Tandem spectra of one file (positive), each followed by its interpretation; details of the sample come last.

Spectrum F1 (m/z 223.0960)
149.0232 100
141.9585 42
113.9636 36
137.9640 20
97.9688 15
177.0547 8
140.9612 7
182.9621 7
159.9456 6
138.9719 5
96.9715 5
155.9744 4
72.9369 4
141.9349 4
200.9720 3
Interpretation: [M+H]+ of C12H14O4; best candidate, uncertain: Diethyl phthalate, CCOC(=O)c1ccccc1C(=O)OCC. Much of the strong signal is not assigned to this ion. RT 677 s.

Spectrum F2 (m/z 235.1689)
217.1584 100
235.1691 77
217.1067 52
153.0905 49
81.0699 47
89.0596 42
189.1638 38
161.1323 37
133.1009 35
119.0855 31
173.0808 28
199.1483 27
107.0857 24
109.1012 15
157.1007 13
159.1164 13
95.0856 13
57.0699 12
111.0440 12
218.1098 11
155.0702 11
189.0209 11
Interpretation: Likely Valerenic acid, CC(=CC1CCC(C)C2CCC(C)=C12)C(=O)O (C15H22O2, [M+H]+). Estimated probability 0.79. RT 677 s.
Peak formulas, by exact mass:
  57.0699 C4H9+
  81.0699 C6H9+
  95.0856 C7H11+
  107.0857 C8H11+
  109.1012 C8H13+
  111.0440 C6H7O2+
  119.0855 C9H11+
  133.1009 C10H13+
  153.0905 C9H13O2+ (loss of C6H10)
  157.1007 C12H13+ (loss of C3H10O2)
  159.1164 C12H15+ (loss of C3H8O2)
  161.1323 C12H17+ (loss of C3H6O2)
  189.1638 C14H21+ (loss of CH2O2)
  199.1483 C15H19+ (loss of 2 H2O)
  217.1584 C15H21O+ (loss of H2O)
  235.1691 C15H23O2+ precursor
Structure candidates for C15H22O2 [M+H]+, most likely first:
  0.79 Valerenic acid, CC(=CC1CCC(C)C2CCC(C)=C12)C(=O)O
  0.06 Dihydroisoalantolactone, C=C1CCCC2(C)CC3OC(=O)C(C)C3CC12
  0.04 Artemisinic acid, C=C(C(=O)O)C1CCC(C)C2CCC(C)=CC12
  0.11 something else

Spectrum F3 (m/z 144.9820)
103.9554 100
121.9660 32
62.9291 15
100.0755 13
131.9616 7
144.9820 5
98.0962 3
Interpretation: Likely inorganic or metal-containing ion. Estimated probability 0.80. RT 677 s.

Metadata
Listed for the study as a whole: Aspergillaceae sp., Meruliaceae sp.
MS platform: Q Exactive Plus
Preparation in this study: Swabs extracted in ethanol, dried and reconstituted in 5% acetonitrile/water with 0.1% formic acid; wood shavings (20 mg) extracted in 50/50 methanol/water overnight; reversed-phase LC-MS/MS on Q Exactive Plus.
Extract: 50/50 methanol/water
Material: unwetted wood shavings
Dataset: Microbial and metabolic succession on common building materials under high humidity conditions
